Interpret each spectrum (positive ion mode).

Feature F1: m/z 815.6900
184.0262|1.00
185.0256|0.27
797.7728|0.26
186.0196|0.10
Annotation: Best ion formula, uncertain: C47H94N2O6P+. The selected precursor is its M+2 isotope peak. Retention 1404 s.

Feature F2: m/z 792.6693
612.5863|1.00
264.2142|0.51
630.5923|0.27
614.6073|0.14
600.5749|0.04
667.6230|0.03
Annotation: Ion formula C48H90NO7+; adduct and structure open. This scan alone may not settle the call. Retention 1411 s.

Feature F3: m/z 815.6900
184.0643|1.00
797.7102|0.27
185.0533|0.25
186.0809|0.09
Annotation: Tentatively the lipid SM 42:2;O2 (C47H93N2O6P, [M+H]+). The selected precursor is its M+2 isotope peak. Retention 1413 s.

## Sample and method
Organism or sample type: Homo sapiens
Mass spectrometer: LTQ Velos ETD
Preparation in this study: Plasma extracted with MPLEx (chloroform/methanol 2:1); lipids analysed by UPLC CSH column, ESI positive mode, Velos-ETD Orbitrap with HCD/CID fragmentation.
Method: LC-MS/MS lipidomics, positive mode
Clinical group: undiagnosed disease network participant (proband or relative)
Material: blood plasma
Title: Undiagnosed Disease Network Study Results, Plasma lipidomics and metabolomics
